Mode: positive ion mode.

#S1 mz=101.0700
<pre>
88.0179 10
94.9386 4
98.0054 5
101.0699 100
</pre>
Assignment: Ion formula probably C4H9N2O+. This scan alone may not settle the call. RT 8.4 min.

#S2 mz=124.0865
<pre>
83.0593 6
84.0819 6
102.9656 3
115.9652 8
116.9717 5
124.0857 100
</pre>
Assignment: Composition C6H10N3+; not identified further. RT 8.4 min.

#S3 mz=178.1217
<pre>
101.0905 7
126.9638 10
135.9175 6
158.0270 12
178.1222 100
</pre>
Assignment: Ion formula probably C11H16NO+. This scan alone may not settle the call. RT 8.4 min.

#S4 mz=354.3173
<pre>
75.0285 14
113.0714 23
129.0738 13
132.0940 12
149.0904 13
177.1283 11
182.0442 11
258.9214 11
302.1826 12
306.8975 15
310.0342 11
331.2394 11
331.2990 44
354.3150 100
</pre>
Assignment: Not annotated. RT 8.4 min.

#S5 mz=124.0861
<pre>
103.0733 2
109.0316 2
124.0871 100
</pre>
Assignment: Ion formula probably C6H10N3+. This scan alone may not settle the call. RT 8.4 min.

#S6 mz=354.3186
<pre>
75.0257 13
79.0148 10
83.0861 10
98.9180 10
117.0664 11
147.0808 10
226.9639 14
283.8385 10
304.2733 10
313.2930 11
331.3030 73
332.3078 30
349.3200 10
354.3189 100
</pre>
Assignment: No annotation. RT 8.5 min.

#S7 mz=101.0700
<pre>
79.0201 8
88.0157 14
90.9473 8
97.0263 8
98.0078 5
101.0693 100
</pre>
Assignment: Ion formula probably C4H9N2O+. This scan alone may not settle the call. RT 8.5 min.

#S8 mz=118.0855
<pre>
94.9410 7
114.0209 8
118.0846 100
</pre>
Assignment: Ion formula probably C5H12NO2+. This scan alone may not settle the call. RT 8.8 min.

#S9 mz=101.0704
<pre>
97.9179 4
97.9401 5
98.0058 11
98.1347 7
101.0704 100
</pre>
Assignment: Ion formula probably C4H9N2O+. RT 9.1 min.

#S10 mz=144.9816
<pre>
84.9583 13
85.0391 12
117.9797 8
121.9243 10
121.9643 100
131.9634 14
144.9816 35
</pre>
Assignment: Reads as inorganic or metal-containing ion. Confidence 0.80. RT 9.3 min.

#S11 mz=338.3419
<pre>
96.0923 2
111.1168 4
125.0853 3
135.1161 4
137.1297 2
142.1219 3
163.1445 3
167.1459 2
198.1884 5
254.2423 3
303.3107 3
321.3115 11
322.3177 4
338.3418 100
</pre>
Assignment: Composition C22H44NO+; not identified further. RT 9.4 min.

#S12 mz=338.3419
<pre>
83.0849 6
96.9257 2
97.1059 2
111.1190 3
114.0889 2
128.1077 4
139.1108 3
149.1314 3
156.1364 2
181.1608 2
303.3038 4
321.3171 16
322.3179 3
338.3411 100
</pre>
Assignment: Composition C22H44NO+; not identified further. RT 9.4 min.

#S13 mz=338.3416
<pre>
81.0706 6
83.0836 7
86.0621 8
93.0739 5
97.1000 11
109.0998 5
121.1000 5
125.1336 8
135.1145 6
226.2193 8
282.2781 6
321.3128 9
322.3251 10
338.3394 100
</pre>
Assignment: Probably FA 22:1 amide, C22H43NO, as [M+H]+. RT 9.4 min.

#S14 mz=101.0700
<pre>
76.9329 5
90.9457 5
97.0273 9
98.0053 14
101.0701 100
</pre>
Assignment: Composition C4H9N2O+; not identified further. This scan alone may not settle the call. RT 9.4 min.

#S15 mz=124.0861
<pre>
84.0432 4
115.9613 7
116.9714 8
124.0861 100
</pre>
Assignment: Ion formula probably C6H10N3+. This scan alone may not settle the call. RT 9.5 min.

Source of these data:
Source: Mus musculus
MS platform: maXis
Health: autism spectrum disorder model
Title: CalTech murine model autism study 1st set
